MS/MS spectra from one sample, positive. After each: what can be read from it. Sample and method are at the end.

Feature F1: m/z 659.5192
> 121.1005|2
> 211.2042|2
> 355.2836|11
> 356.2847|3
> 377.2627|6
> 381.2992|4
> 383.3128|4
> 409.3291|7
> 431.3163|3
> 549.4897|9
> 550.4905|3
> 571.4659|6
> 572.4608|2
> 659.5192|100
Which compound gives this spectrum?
Tentative composition C39H72NaO6+. It comes off at 652 s.
Annotated peaks: m/z 659.5192 C39H72NaO6+ precursor; m/z 549.4897 C35H65O4+ (loss of C4H7NaO2); m/z 431.3163 C25H44NaO4+; m/z 211.2042 C14H27O+; m/z 121.1005 C9H13+

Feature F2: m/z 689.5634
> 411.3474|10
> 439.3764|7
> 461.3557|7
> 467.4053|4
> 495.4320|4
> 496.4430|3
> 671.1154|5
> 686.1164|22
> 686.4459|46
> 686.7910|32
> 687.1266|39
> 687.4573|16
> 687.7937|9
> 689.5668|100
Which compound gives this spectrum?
Tentative composition C41H78NaO6+. Much of the strong signal is not assigned to this ion. It comes off at 714 s.

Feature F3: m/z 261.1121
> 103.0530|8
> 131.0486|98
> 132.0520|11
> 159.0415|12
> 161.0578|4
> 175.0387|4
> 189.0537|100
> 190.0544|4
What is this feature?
[M+H]+ of C15H16O4; a weak lead is Isomeranzin, COc1ccc2ccc(=O)oc2c1CC(=O)C(C)C or something close to it. Likely class: Coumarins and derivatives. Confidence 0.56. It comes off at 836 s.
Annotated peaks: m/z 189.0537 C11H9O3+ (loss of C4H8O); m/z 175.0387 C10H7O3+ (loss of C5H10O); m/z 161.0578 C10H9O2+ (loss of C5H8O2); m/z 159.0415 C10H7O2+ (loss of C5H10O2); m/z 131.0486 C9H7O+ (loss of C6H10O3); m/z 103.0530 C8H7+ (loss of C7H10O4)
Candidates, with the chance of each: Meranzin, COc1ccc2ccc(=O)oc2c1CC(O)C(C)(C)O as [M+H-H2O]+, p=0.13; Isomeranzin, COc1ccc2ccc(=O)oc2c1CC(=O)C(C)C as [M+H]+, p=0.09; Meranzin, COc1ccc2ccc(=O)oc2c1CC1OC1(C)C as [M+H]+, p=0.08; not listed, p=0.70

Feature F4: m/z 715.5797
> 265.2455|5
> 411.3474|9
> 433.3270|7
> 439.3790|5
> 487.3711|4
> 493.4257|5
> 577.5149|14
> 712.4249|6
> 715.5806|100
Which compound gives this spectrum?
Tentative composition C43H80NaO6+. It comes off at 724 s.
Annotated peaks: m/z 715.5806 C43H80NaO6+ precursor; m/z 487.3711 C29H52NaO4+

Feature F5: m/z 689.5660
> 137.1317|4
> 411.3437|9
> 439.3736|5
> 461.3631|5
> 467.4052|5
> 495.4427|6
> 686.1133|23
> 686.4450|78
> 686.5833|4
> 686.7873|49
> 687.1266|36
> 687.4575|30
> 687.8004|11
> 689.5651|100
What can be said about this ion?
Tentative composition C41H78NaO6+. Much of the strong signal is not assigned to this ion. It comes off at 712 s.

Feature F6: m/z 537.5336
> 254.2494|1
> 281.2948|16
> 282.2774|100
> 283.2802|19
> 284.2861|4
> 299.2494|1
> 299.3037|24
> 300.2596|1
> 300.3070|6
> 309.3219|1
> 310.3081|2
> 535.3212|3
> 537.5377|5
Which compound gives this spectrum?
[M+H]+ of C34H68N2O2; a weak lead is N-[2-(hexadecanoylamino)ethyl]hexadecanamide, CCCCCCCCCCCCCCCC(=O)NCCNC(=O)CCCCCCCCCCCCCCC or something close to it. Likely class: Fatty Acyls. Confidence 0.68. It comes off at 718 s.
Annotated peaks: m/z 537.5377 C34H69N2O2+ precursor; m/z 299.3037 C18H39N2O+; m/z 282.2774 C18H36NO+; m/z 281.2948 C18H37N2+
Candidates for C34H68N2O2 [M+H]+, with the chance of each: N-[2-(hexadecanoylamino)ethyl]hexadecanamide, CCCCCCCCCCCCCCCC(=O)NCCNC(=O)CCCCCCCCCCCCCCC, p=0.68; not listed, p=0.32

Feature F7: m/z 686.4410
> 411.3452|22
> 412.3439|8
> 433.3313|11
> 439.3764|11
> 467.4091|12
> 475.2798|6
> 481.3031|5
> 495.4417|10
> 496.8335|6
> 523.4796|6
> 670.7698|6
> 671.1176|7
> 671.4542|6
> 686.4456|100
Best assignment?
Candidate ion formulas, none certain: C43H60NO6+, score 0.10. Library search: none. It comes off at 714 s.

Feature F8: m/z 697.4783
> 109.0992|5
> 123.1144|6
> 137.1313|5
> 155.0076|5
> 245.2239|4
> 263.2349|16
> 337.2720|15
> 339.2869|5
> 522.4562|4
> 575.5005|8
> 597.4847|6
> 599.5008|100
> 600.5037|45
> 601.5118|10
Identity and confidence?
A weak lead: PA 36:4, C39H69O8P, [M+H]+. Confidence 0.52. It comes off at 584 s.
Annotated peaks: m/z 601.5118 C39H69O4+ (loss of HO4P); m/z 599.5008 C39H67O4+ (loss of H3PO4); m/z 597.4847 C39H65O4+ (loss of H5O4P); m/z 575.5005 C37H67O4+ (loss of C2H3O4P); m/z 339.2869 C21H39O3+; m/z 337.2720 C21H37O3+; m/z 263.2349 C18H31O+; m/z 245.2239 C18H29+; m/z 137.1313 C10H17+; m/z 123.1144 C9H15+; m/z 109.0992 C8H13+

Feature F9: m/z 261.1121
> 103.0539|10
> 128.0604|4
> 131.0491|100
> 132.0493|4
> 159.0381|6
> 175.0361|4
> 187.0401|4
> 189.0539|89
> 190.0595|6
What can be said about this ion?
[M+H]+ of C15H16O4; a weak lead is Isomeranzin, COc1ccc2ccc(=O)oc2c1CC(=O)C(C)C or something close to it. Likely class: Coumarins and derivatives. Confidence 0.56. It comes off at 819 s.
Annotated peaks: m/z 189.0539 C11H9O3+ (loss of C4H8O); m/z 187.0401 C11H7O3+ (loss of C4H10O); m/z 131.0491 C9H7O+ (loss of C6H10O3); m/z 103.0539 C8H7+ (loss of C7H10O4)
Candidates, with the chance of each: Meranzin, COc1ccc2ccc(=O)oc2c1CC(O)C(C)(C)O as [M+H-H2O]+, p=0.13; Isomeranzin, COc1ccc2ccc(=O)oc2c1CC(=O)C(C)C as [M+H]+, p=0.09; Meranzin, COc1ccc2ccc(=O)oc2c1CC1OC1(C)C as [M+H]+, p=0.08; not listed, p=0.70

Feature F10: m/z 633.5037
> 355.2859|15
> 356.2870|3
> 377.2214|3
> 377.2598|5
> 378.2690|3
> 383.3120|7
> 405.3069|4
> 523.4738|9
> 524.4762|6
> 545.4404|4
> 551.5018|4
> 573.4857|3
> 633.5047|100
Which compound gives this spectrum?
Ion C37H70NaO6+, likely [M+Na]+ of C37H70O6; structure open. Likely class: Glycerolipids. Confidence 0.91. It comes off at 654 s.
Annotated peaks: m/z 633.5047 C37H70NaO6+ precursor; m/z 523.4738 C33H63O4+ (loss of C4H7NaO2); m/z 355.2859 C21H39O4+

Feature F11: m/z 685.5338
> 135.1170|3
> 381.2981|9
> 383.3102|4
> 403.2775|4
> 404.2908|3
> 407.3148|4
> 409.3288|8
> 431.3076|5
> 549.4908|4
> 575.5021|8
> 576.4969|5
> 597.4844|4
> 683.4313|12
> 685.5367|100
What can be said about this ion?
Tentative composition C41H74NaO6+. Likely class: Glycerolipids. A better scan would help confirm this. Confidence 0.81. It comes off at 657 s.
Annotated peaks: m/z 685.5367 C41H74NaO6+ precursor; m/z 549.4908 C35H65O4+ (loss of C6H9NaO2); m/z 431.3076 C25H44NaO4+; m/z 403.2775 C23H40NaO4+; m/z 135.1170 C10H15+

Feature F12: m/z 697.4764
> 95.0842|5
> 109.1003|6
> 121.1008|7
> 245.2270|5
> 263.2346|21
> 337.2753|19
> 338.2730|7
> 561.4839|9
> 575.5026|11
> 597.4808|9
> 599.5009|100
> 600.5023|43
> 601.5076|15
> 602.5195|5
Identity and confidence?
A weak lead: PA 36:4, C39H69O8P, [M+H]+. Confidence 0.52. It comes off at 574 s.
Annotated peaks: m/z 599.5009 C39H67O4+ (loss of H3PO4); m/z 597.4808 C39H65O4+ (loss of H5O4P); m/z 575.5026 C37H67O4+ (loss of C2H3O4P); m/z 561.4839 C36H65O4+ (loss of C3H5O4P); m/z 337.2753 C21H37O3+; m/z 263.2346 C18H31O+; m/z 245.2270 C18H29+; m/z 121.1008 C9H13+; m/z 109.1003 C8H13+; m/z 95.0842 C7H11+

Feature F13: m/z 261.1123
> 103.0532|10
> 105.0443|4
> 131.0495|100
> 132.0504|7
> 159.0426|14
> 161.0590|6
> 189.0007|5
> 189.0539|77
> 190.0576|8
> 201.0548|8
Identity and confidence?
[M+H]+ of C15H16O4; a weak lead is Isomeranzin, COc1ccc2ccc(=O)oc2c1CC(=O)C(C)C or something close to it. Likely class: Coumarins and derivatives. Confidence 0.56. It comes off at 824 s.
Annotated peaks: m/z 201.0548 C12H9O3+ (loss of C3H8O); m/z 189.0539 C11H9O3+ (loss of C4H8O); m/z 161.0590 C10H9O2+ (loss of C5H8O2); m/z 159.0426 C10H7O2+ (loss of C5H10O2); m/z 131.0495 C9H7O+ (loss of C6H10O3); m/z 103.0532 C8H7+ (loss of C7H10O4)
Candidates, with the chance of each: Meranzin, COc1ccc2ccc(=O)oc2c1CC(O)C(C)(C)O as [M+H-H2O]+, p=0.13; Isomeranzin, COc1ccc2ccc(=O)oc2c1CC(=O)C(C)C as [M+H]+, p=0.09; Meranzin, COc1ccc2ccc(=O)oc2c1CC1OC1(C)C as [M+H]+, p=0.08; not listed, p=0.70

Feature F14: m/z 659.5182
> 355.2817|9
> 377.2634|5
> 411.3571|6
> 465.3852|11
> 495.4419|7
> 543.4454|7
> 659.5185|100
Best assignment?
Ion C39H72NaO6+, likely [M+Na]+ of C39H72O6; structure open. Likely class: Glycerolipids. A better scan would help confirm this. Confidence 0.87. It comes off at 620 s.
Annotated peaks: m/z 659.5185 C39H72NaO6+ precursor; m/z 465.3852 C27H54NaO4+ (loss of C12H18O2); m/z 411.3571 C27H48NaO+

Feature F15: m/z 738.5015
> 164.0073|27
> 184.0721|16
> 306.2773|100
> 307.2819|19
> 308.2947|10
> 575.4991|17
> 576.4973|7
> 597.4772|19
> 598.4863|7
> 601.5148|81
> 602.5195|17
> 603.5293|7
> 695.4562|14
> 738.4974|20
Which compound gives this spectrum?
Tentative composition C39H74NNaO8P+. Likely class: Glycerophospholipids. Confidence 0.80. It comes off at 584 s.
Annotated peaks: m/z 738.4974 C39H74NNaO8P+ precursor; m/z 695.4562 C37H69NaO8P+ (loss of C2H5N); m/z 603.5293 C37H72NaO4+ (loss of C2H2NO4P); m/z 601.5148 C37H70NaO4+ (loss of C2H4NO4P); m/z 308.2947 C20H38NO+; m/z 164.0073 C2H8NNaO4P+

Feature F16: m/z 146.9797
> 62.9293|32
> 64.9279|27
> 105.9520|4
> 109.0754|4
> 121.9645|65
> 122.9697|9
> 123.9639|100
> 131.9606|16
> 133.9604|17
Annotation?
Reads as inorganic or metal-containing ion. Confidence 0.80. It comes off at 787 s.

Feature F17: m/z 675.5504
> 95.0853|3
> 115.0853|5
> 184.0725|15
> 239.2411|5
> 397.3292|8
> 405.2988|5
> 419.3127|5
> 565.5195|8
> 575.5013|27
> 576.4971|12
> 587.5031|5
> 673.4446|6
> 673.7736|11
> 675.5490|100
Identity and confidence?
By mass alone: 115.0853 C5H11N2O+. No confident formula. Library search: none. It comes off at 613 s.

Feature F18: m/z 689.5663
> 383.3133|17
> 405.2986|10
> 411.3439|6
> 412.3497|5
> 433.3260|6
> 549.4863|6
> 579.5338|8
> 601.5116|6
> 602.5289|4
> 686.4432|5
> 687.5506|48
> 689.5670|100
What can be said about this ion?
Ion formula C41H78NaO6+; adduct and structure open. Likely class: Glycerolipids. Confidence 0.99. It comes off at 745 s.
Annotated peaks: m/z 689.5670 C41H78NaO6+ precursor; m/z 433.3260 C25H46NaO4+; m/z 405.2986 C23H42NaO4+

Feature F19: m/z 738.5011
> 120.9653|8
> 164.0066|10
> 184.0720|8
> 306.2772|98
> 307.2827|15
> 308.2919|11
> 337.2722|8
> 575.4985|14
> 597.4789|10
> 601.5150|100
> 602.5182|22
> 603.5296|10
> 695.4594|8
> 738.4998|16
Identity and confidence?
Tentative composition C39H74NNaO8P+. Likely class: Glycerophospholipids. A better scan would help confirm this. Confidence 0.86. It comes off at 579 s.
Annotated peaks: m/z 738.4998 C39H74NNaO8P+ precursor; m/z 695.4594 C37H69NaO8P+ (loss of C2H5N); m/z 603.5296 C37H72NaO4+ (loss of C2H2NO4P); m/z 601.5150 C37H70NaO4+ (loss of C2H4NO4P); m/z 597.4789 C37H66NaO4+ (loss of C2H8NO4P); m/z 164.0066 C2H8NNaO4P+

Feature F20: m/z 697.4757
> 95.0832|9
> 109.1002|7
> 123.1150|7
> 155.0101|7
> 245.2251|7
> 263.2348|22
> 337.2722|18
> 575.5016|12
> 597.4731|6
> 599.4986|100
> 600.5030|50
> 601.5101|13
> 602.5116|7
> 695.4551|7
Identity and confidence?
A weak lead: PA 36:4, C39H69O8P, [M+H]+. Confidence 0.52. It comes off at 581 s.
Annotated peaks: m/z 601.5101 C39H69O4+ (loss of HO4P); m/z 599.4986 C39H67O4+ (loss of H3PO4); m/z 575.5016 C37H67O4+ (loss of C2H3O4P); m/z 337.2722 C21H37O3+; m/z 263.2348 C18H31O+; m/z 245.2251 C18H29+; m/z 155.0101 C3H8O5P+; m/z 123.1150 C9H15+; m/z 109.1002 C8H13+; m/z 95.0832 C7H11+

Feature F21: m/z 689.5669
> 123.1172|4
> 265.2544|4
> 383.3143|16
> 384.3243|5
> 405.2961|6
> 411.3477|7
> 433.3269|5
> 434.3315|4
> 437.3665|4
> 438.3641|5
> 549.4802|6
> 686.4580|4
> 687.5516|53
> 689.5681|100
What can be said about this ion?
Ion formula C41H78NaO6+; adduct and structure open. A better scan would help confirm this. It comes off at 744 s.

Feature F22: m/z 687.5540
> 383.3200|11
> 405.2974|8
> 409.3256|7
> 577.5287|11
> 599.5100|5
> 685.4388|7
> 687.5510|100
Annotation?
Ion formula C41H76NaO6+; adduct and structure open. Likely class: Glycerolipids. A better scan would help confirm this. Confidence 0.98. It comes off at 761 s.
Annotated peaks: m/z 687.5510 C41H76NaO6+ precursor; m/z 577.5287 C39H70NaO+ (loss of C2H6O5)

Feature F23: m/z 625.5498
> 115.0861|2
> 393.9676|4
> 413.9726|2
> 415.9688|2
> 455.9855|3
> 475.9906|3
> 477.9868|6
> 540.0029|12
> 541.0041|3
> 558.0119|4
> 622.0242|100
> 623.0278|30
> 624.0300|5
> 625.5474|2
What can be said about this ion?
Ion formula C37H73N2O5+; adduct and structure open. Much of the strong signal is not assigned to this ion. It comes off at 577 s.

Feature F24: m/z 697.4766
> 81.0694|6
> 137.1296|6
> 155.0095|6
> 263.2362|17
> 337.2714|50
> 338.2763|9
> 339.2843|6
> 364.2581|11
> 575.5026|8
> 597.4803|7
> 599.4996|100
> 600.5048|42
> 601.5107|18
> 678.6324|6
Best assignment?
A weak lead: PA 36:4, C39H69O8P, [M+H]+. Confidence 0.51. It comes off at 595 s.
Annotated peaks: m/z 599.4996 C39H67O4+ (loss of H3PO4); m/z 597.4803 C39H65O4+ (loss of H5O4P); m/z 575.5026 C37H67O4+ (loss of C2H3O4P); m/z 339.2843 C21H39O3+; m/z 337.2714 C21H37O3+; m/z 263.2362 C18H31O+; m/z 155.0095 C3H8O5P+; m/z 81.0694 C6H9+

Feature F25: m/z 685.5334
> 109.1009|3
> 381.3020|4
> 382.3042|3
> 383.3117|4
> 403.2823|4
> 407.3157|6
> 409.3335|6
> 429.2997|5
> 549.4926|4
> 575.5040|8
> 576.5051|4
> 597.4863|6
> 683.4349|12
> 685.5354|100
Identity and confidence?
Tentative composition C41H74NaO6+. Likely class: Glycerolipids. Confidence 0.83. It comes off at 658 s.
Annotated peaks: m/z 685.5354 C41H74NaO6+ precursor; m/z 549.4926 C37H66NaO+ (loss of C4H8O5); m/z 429.2997 C25H42NaO4+; m/z 409.3335 C25H45O4+; m/z 381.3020 C23H41O4+; m/z 109.1009 C8H13+

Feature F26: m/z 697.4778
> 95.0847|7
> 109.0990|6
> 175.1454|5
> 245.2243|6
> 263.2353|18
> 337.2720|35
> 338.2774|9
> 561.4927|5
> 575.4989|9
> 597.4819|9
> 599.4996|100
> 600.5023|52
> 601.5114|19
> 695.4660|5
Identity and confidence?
A weak lead: PA 36:4, C39H69O8P, [M+H]+. Confidence 0.52. It comes off at 587 s.
Annotated peaks: m/z 601.5114 C39H69O4+ (loss of HO4P); m/z 599.4996 C39H67O4+ (loss of H3PO4); m/z 597.4819 C39H65O4+ (loss of H5O4P); m/z 337.2720 C21H37O3+; m/z 263.2353 C18H31O+; m/z 245.2243 C18H29+; m/z 175.1454 C13H19+; m/z 109.0990 C8H13+; m/z 95.0847 C7H11+

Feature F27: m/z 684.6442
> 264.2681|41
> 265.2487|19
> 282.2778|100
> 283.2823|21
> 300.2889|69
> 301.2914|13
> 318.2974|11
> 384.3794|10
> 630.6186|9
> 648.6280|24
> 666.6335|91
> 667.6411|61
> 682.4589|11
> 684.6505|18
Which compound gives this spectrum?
A weak lead: Cer 42:0;O4, C42H85NO5, [M+H]+. Confidence 0.53. It comes off at 691 s.
Annotated peaks: m/z 684.6505 C42H86NO5+ precursor; m/z 666.6335 C42H84NO4+ (loss of H2O); m/z 648.6280 C42H82NO3+ (loss of 2 H2O); m/z 630.6186 C42H80NO2+ (loss of 3 H2O); m/z 384.3794 C24H50NO2+; m/z 318.2974 C18H40NO3+; m/z 300.2889 C18H38NO2+; m/z 282.2778 C18H36NO+; m/z 265.2487 C18H33O+; m/z 264.2681 C18H34N+

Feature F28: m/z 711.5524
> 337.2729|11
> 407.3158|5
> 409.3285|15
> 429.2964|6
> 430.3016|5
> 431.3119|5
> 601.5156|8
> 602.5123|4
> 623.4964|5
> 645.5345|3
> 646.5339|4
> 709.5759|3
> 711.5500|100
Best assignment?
Ion C43H76NaO6+, likely [M+Na]+ of C43H76O6; structure open. A better scan would help confirm this. Confidence 0.75. It comes off at 669 s.
Annotated peaks: m/z 711.5500 C43H76NaO6+ precursor; m/z 645.5345 C39H74NaO5+ (loss of C4H2O)

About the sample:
Source given for the study: food metagenome
Instrument: maXis
Method: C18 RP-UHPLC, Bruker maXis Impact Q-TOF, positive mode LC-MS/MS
Extract: ethanol
Material: food and beverage
Dataset: Global Foodomics dataset 3500
Keywords: food
